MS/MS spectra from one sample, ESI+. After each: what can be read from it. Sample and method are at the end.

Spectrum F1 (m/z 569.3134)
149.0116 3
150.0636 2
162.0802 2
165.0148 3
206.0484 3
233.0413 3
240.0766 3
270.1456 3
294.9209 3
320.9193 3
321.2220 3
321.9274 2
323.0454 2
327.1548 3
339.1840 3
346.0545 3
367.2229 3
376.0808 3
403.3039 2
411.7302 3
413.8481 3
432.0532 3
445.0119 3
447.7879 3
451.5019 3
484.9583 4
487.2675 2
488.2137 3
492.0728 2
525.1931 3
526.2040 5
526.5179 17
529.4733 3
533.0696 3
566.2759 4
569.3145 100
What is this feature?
Ion formula probably C24H50NaO13+. This ion alone may not settle the call. RT 3.0 min.

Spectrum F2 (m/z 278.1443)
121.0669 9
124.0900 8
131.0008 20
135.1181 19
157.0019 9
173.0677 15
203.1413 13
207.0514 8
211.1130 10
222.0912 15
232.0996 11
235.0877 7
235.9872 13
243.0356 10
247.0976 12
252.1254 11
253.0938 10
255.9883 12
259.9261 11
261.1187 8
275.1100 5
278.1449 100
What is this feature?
Neutral losses: NH3 to 261.1187. Low-mass fragments fit 135.1181 C10H15+. RT 4.9 min.

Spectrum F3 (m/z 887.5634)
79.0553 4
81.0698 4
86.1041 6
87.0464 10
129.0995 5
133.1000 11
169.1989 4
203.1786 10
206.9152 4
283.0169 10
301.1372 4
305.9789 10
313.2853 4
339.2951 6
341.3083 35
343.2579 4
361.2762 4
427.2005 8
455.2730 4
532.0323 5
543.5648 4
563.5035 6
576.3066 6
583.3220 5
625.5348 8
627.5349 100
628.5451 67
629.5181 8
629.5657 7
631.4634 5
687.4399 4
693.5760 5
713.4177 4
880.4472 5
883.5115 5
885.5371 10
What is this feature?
Likely formula C47H83O13P ([M+H]+, ion C47H84O13P+). Confidence 0.75. RT 10.4 min.
Fragment ions: 81.0698 C6H9+; 133.1000 C10H13+; 203.1786 C15H23+; 283.0169 C15H8O4P+; 313.2853 C23H37+; 341.3083 C21H41O3+; 361.2762 C23H37O3+; 427.2005 C25H32O4P+; 563.5035 C36H67O4+; 583.3220 C27H52O11P+; 627.5349 C41H71O4+; 631.4634 C35H68O7P+; 687.4399 C33H68O12P+

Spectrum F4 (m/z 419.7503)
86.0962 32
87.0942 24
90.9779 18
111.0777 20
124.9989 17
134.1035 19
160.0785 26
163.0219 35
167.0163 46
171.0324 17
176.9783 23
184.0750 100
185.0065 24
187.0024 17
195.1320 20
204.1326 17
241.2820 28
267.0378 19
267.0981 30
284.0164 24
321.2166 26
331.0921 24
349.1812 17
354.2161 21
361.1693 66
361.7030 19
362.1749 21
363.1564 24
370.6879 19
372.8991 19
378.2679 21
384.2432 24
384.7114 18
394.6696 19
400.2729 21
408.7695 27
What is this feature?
Neutral losses: H2O + NH3 to 384.7114. Low-mass fragments fit 86.0962 C5H12N+. RT 10.9 min.

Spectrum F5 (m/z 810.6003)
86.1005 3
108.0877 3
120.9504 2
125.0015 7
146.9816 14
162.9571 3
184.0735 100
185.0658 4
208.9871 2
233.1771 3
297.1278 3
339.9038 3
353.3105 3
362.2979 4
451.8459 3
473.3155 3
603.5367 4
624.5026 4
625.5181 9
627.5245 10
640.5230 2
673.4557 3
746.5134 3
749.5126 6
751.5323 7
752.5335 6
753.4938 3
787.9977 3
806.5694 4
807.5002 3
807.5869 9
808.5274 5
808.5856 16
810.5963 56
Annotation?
Likely formula C46H84NO8P ([M+H]+, ion C46H85NO8P+). Confidence 0.89. RT 12.8 min.
Fragment ions: 184.0735 C5H15NO4P+; 751.5323 C43H76O8P+ loss of C3H9N; 810.5963 precursor

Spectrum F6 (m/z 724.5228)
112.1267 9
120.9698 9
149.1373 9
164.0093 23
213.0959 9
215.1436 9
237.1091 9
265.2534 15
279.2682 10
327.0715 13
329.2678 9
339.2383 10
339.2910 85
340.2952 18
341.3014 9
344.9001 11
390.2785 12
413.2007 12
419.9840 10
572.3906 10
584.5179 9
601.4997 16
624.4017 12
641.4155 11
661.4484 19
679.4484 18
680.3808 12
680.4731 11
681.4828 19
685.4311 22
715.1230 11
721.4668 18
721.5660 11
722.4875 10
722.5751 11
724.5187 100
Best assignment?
Ion formula probably C41H75NO7P+. A better scan would help confirm this. RT 13.1 min.

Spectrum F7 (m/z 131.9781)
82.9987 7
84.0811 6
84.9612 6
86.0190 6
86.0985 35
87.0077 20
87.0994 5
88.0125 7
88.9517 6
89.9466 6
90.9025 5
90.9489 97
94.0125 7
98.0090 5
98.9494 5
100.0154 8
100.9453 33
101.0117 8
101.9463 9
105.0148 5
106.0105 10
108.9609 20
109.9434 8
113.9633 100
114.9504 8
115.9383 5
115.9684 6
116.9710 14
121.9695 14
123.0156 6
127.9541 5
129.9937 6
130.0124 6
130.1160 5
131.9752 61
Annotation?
Reads as inorganic or metal-containing ion. A better scan would help confirm this. Confidence 0.76. RT 15.0 min.

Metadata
Organism: Mus musculus
Mass spectrometer: maXis
Preparation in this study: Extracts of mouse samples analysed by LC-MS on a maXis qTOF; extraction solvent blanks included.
Model: MUP-uPA
Genotype: wild type
Dataset: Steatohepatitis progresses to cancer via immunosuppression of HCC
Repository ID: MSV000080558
